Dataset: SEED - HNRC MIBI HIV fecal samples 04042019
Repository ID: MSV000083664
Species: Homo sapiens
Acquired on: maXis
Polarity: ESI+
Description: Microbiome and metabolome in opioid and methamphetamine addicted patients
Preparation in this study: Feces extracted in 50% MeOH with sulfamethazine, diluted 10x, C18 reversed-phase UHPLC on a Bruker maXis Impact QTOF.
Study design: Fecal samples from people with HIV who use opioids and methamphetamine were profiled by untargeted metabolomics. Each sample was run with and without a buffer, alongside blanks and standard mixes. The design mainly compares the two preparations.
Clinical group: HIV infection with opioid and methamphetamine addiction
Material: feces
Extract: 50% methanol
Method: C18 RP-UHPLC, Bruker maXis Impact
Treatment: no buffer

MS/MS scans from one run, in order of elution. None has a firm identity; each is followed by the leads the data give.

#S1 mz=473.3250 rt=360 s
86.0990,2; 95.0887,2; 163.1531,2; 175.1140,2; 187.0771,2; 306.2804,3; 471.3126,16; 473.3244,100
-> Composition C27H46NaO5+; not identified further. This scan alone may not settle the call.

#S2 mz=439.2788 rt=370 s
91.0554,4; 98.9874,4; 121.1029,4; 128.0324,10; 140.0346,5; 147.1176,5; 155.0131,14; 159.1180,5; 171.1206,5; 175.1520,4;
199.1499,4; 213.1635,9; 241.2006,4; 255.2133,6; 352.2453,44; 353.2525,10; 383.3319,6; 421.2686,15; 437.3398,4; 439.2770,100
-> Precursor loses H2O to 421.2686. Small ions: 121.1029 C9H13+, 91.0554 C7H7+.

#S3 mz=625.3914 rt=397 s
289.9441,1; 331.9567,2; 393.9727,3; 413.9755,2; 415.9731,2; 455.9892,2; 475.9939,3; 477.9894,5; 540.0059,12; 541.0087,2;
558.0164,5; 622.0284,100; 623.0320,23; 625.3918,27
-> Composition C32H58NaO10+; not identified further. This ion alone may not settle the call. Some main peaks are unassigned, so the spectrum may be mixed.

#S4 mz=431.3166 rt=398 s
107.0870,9 [C8H11+]; 109.1021,7 [C8H13+]; 119.0870,8 [C9H11+]; 121.1027,17 [C9H13+]; 133.1037,7 [C10H13+]; 135.1199,7; 145.1040,7; 147.1182,20 [C11H15+]; 157.1029,23 [C12H13+]; 159.1183,21 [C12H15+];
161.1329,18 [C12H17+]; 171.1186,11 [C13H15+]; 173.1331,7 [C13H17+]; 175.1137,12 [C12H15O+]; 211.1497,7 [C16H19+]; 253.1963,95 [C19H25+]; 254.2012,17; 255.2125,70 [C19H27+]; 256.2138,7; 269.1927,7 [C19H25O+];
271.2078,100 [C19H27O+]; 272.2108,21; 273.2219,54 [C19H29O+]; 274.2284,11; 355.2658,7 [C24H35O2+ loss of C3H8O2]; 413.3058,19 [C27H41O3+ loss of H2O]; 414.3123,7; 415.3187,15
-> Likely formula C27H42O4 ([M+H]+, ion C27H43O4+). Likely class: Steroids and steroid derivatives. (p = 0.85).
Candidates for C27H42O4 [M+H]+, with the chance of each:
  Isonarthogenin, CC1C2C(CC3C4CC=C5CC(O)CCC5(C)C4CCC32C)OC12CCC(CO)CO2: 5%
  CC1C2C(CC3C4CCC5CC(O)CCC5(C)C4C=CC32C)OC12CCC(C)(O)CO2: 5%
  CC(C=O)CCC1(O)OC2CC3C4CC=C5CC(O)CCC5(C)C4CCC3(C)C2C1C: 4%
  Nuatigenin, CC1C2C(CC3C4CC=C5CC(O)CCC5(C)C4CCC32C)OC12CCC(C)(CO)O2: 3%
  CC(CCC1OC2CC3C4CC=C5CC(O)CCC5(C)C4CCC3(C)C2C1C)C(=O)O: 3%
  something else: 80%

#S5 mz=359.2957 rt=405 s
81.0724,32; 91.0562,13 [C7H7+]; 93.0722,33; 95.0875,63 [C7H11+]; 107.0868,52 [C8H11+]; 109.1028,58 [C8H13+]; 119.0881,18; 121.1031,69 [C9H13+]; 123.1165,20 [C9H15+]; 133.1017,31 [C10H13+];
135.1180,100 [C10H15+]; 136.1232,15; 145.1041,14; 147.1179,20 [C11H15+]; 149.1343,85 [C11H17+]; 151.1136,23 [C10H15O+]; 161.1340,14 [C12H17+]; 163.1497,42 [C12H19+]; 175.1495,18 [C13H19+]; 177.1670,17;
181.1237,25 [C11H17O2+]; 189.1637,23; 195.1393,28 [C12H19O2+]; 203.1812,15 [C15H23+]; 209.1549,14 [C13H21O2+]; 217.1945,18; 235.1703,17 [C15H23O2+]; 359.2957,42 [C24H39O2+ (precursor)]
-> [M+H-H2O]+ of C24H40O3; best candidate, uncertain: Lithocholic acid, CC(CCC(=O)O)C1CCC2C3CCC4CC(O)CCC4(C)C3CCC12C. Likely class: Steroids and steroid derivatives. (p = 0.59).
Candidates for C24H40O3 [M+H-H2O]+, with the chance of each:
  Lithocholic acid, CC(CCC(=O)O)C1CCC2C3CCC4CC(O)CCC4(C)C3CCC12C: 59%
  CC(CCC(=O)O)C1CCC2C3CCC4CCCC(O)C4(C)C3CCC12C: 4%
  7alpha-Hydroxy-5beta-cholan-24-oic Acid, CC(CCC(=O)O)C1CCC2C3C(O)CC4CCCCC4(C)C3CCC12C: 3%
  something else: 34%

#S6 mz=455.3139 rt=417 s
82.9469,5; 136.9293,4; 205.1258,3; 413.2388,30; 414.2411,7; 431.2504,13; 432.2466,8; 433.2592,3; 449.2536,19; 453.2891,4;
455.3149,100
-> Composition C27H44NaO4+; not identified further. This ion alone may not settle the call.

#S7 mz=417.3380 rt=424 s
83.0880,4; 137.0613,100 [C8H9O2+]; 138.0663,9; 165.0925,9 [C10H13O2+]; 177.0947,10; 179.1078,5 [C11H15O2+]; 189.0930,7 [C12H13O2+]; 191.1081,4 [C12H15O2+]; 203.1041,7; 205.1195,4;
207.1012,7; 217.1256,5 [C14H17O2+]; 321.2150,12; 339.2189,11
-> Composition C27H45O3+; not identified further. This scan alone may not settle the call. (p = 0.91)

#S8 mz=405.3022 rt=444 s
95.0861,2; 123.0813,7 [C8H11O+]; 136.9302,2; 151.0768,100 [C9H11O2+]; 152.0795,15; 191.1076,16 [C12H15O2+]; 192.1093,3; 205.1222,4; 388.2965,2
-> Likely 11'-Carboxy-gamma-chromanol, Cc1c(O)cc2c(c1C)OC(C)(CCCC(C)CCCC(C)CCC(=O)O)CC2 or a close isomer (C25H40O4, [M+H]+). Likely class: Prenol lipids. (p = 0.70).
Candidates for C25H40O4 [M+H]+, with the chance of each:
  11'-Carboxy-gamma-chromanol, Cc1c(O)cc2c(c1C)OC(C)(CCCC(C)CCCC(C)CCC(=O)O)CC2: 70%
  something else: 30%

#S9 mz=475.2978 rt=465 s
147.1186,5 [C11H15+]; 151.0782,10; 251.0482,100 [C12H12O4P+]; 252.0529,8; 295.2043,3; 307.1107,78 [C16H20O4P+]; 308.1138,18; 363.1717,66; 364.1743,17; 419.2350,6 [C24H36O4P+ loss of C4H8];
473.3331,4
-> Likely formula C28H43O4P ([M+H]+, ion C28H44O4P+). Likely class: Organic phosphoric acids and derivatives. (p = 0.90).
Candidates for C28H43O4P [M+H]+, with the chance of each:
  bis(2,4-ditert-butylphenyl) hydrogen phosphate, CC(C)(C)c1ccc(OP(=O)(O)Oc2ccc(C(C)(C)C)cc2C(C)(C)C)c(C(C)(C)C)c1: 30%
  bis(2,6-ditert-butylphenyl) hydrogen phosphate, CC(C)(C)c1cccc(C(C)(C)C)c1OP(=O)(O)Oc1c(C(C)(C)C)cccc1C(C)(C)C: 7%
  CC(C)(C)CC(C)(C)c1ccc(OP(=O)(O)Oc2ccc(C(C)(C)CC(C)(C)C)cc2)cc1: 4%
  bis(3,5-ditert-butylphenyl) hydrogen phosphate, CC(C)(C)c1cc(OP(=O)(O)Oc2cc(C(C)(C)C)cc(C(C)(C)C)c2)cc(C(C)(C)C)c1: 3%
  something else: 56%

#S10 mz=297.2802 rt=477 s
67.0557,14 [C5H7+]; 69.0719,40 [C5H9+]; 79.0554,32 [C6H7+]; 81.0714,42 [C6H9+]; 83.0507,13 [C5H7O+]; 83.0869,53 [C6H11+]; 91.0545,16 [C7H7+]; 93.0713,67 [C7H9+]; 95.0871,71 [C7H11+]; 97.0660,56 [C6H9O+];
97.1019,48 [C7H13+]; 107.0872,82 [C8H11+]; 109.1017,20 [C8H13+]; 111.0815,20 [C7H11O+]; 111.1197,11; 121.1026,100 [C9H13+]; 123.1191,11 [C9H15+]; 125.0978,25 [C8H13O+]; 135.1187,90 [C10H15+]; 137.1342,13 [C10H17+];
139.1141,15 [C9H15O+]; 149.1337,52 [C11H17+]; 153.1287,10 [C10H17O+]; 163.1489,32 [C12H19+]; 177.1648,17; 191.1809,12; 247.2453,22 [C18H31+ loss of CH6O2]; 265.2554,23 [C18H33O+ loss of CH4O]
-> A weak lead: FA 18:1 methyl ester, C19H36O2, [M+H]+. (p = 0.55)

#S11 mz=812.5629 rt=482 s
115.0774,1; 266.2867,1; 284.2953,1; 308.2974,1; 322.3087,1; 326.3080,5 [C20H40NO2+]; 327.3075,1; 340.3280,3; 341.3225,1; 532.5087,1;
534.5237,3; 535.5367,2; 550.5204,13; 551.5236,7 [C39H67O+]; 552.5352,100; 553.5388,42; 554.5430,9; 555.5542,1; 794.5692,1
-> Likely formula C41H82NO12P ([M+H]+, ion C41H83NO12P+). (p = 0.83)

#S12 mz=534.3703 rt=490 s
120.9675,78; 135.1212,5; 142.0292,9; 164.0098,100 [C2H8NNaO4P+]; 165.0135,8; 282.2782,7; 534.3689,12 [C29H54NNaO4P+ (precursor)]
-> Likely formula C29H54NO4P ([M+Na]+, ion C29H54NNaO4P+). Likely class: Steroids and steroid derivatives. (p = 0.87).
Candidates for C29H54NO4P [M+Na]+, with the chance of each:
  CC(C)CCCC(C)C1CCC2C3CCC4CC(OP(=O)(O)OCCN)CCC4(C)C3CCC12C (in silico): 21%
  something else: 79%

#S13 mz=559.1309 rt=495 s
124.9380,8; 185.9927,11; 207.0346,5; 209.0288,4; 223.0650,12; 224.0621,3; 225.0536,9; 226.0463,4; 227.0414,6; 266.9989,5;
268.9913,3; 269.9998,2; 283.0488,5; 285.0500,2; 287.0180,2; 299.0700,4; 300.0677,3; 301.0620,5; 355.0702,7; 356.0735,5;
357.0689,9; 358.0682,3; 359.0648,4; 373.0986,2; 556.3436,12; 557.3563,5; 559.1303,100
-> Likely siloxane background ion. This scan alone may not settle the call. (p = 0.93)

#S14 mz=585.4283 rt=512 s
105.0719,7 [C8H9+]; 107.0851,13 [C8H11+]; 109.1021,100 [C8H13+]; 110.1060,10; 119.0877,20 [C9H11+]; 133.1030,14 [C10H13+]; 134.1066,9; 135.1190,9 [C10H15+]; 143.0858,12 [C11H11+]; 144.0927,7;
145.1031,28 [C11H13+]; 147.1176,7 [C11H15+]; 157.1039,19 [C12H13+]; 159.1176,31 [C12H15+]; 171.1190,19 [C13H15+]; 173.1315,13; 175.1508,18 [C13H19+]; 183.1177,11 [C14H15+]; 185.1327,8 [C14H17+]; 187.1502,10 [C14H19+];
195.1208,8; 197.1357,15 [C15H17+]; 201.1665,8 [C15H21+]; 209.1355,9 [C16H17+]; 211.1490,12 [C16H19+]; 221.1538,23 [C14H21O2+]; 267.2116,8 [C20H27+]; 558.0154,8
-> Likely formula C40H56O3 ([M+H]+, ion C40H57O3+). Likely class: Prenol lipids. (p = 0.79).
Candidates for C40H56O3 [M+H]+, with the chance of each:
  Antheraxanthin, CC(C=CC=C(C)C=CC1=C(C)CC(O)CC1(C)C)=CC=CC=C(C)C=CC=C(C)C=CC12OC1(C)CC(O)CC2(C)C: 24%
  capsanthin, CC(C=CC=C(C)C=CC(=O)C1(C)CC(O)CC1(C)C)=CC=CC=C(C)C=CC=C(C)C=CC1=C(C)CC(O)CC1(C)C: 21%
  CC(=O)CCCC(C)(C)C(=O)C=CC(C)=CC=CC(C)=CC=CC=C(C)C=CC=C(C)C=CC12OC1(C)CCCC2(C)C: 4%
  something else: 51%

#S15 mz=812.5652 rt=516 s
89.0610,2; 102.0703,1; 117.0927,1; 133.0880,2; 177.1142,1; 184.0751,2; 232.1240,1; 266.2875,2; 308.2922,3; 326.3053,8;
327.3098,1; 508.3135,1; 534.5290,5 [C35H68NO2+]; 535.5260,2; 550.5205,17; 551.5231,5; 552.5350,100; 553.5369,41; 554.5385,8; 670.3483,1;
810.5331,2
-> Likely formula C41H82NO12P ([M+H]+, ion C41H83NO12P+). (p = 0.83)

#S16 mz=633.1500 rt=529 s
149.0481,2; 223.0655,6; 224.0732,2; 225.0601,5; 267.0009,3 [C7H7O11+]; 268.9999,5 [C3H9O14+]; 281.0559,4; 282.0546,4; 283.0455,3; 285.0057,3;
286.0109,4; 287.0096,6; 299.0629,2; 329.2436,4; 333.1220,14 [C14H21O9+]; 334.1245,3; 343.0183,2; 345.1180,5; 355.0708,7 [C15H15O10+]; 356.0721,5;
357.0693,12; 358.0682,7; 361.0279,4; 373.1005,4; 538.5225,3; 630.4631,2; 631.4911,2; 633.1496,100 [C27H30NaO16+ (precursor)]
-> Tentative composition C27H30NaO16+. This scan alone may not settle the call. (p = 0.60)

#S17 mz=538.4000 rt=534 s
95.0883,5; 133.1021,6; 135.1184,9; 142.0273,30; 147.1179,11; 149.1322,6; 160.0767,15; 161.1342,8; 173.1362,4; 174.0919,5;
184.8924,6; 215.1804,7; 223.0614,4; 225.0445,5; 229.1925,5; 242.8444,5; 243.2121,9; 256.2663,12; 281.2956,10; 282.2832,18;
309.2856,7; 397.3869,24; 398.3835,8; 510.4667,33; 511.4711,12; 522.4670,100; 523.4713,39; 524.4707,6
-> Tentative composition C31H57NO4P+. This scan alone may not settle the call. Some main peaks are unassigned, so the spectrum may be mixed.

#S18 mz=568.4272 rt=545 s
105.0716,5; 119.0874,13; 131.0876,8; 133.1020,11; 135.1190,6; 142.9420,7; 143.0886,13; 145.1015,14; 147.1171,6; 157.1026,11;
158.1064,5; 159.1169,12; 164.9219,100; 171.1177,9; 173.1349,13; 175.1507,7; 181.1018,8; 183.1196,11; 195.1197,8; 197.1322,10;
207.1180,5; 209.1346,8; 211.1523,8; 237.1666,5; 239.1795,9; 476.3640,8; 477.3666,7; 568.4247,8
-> Small ions: 173.1349 C13H17+, 157.1026 C12H13+, 135.1190 C10H15+, 131.0876 C10H11+, 119.0874 C9H11+.

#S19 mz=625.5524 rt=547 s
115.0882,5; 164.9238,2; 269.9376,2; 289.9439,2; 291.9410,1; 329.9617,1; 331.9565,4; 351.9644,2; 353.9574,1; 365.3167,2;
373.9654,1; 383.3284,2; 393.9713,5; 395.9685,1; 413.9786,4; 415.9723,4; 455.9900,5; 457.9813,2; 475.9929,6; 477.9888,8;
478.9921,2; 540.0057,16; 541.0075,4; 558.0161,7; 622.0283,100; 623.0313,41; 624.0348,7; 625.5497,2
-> Composition C37H73N2O5+; not identified further. Some main peaks are unassigned, so the spectrum may be mixed.
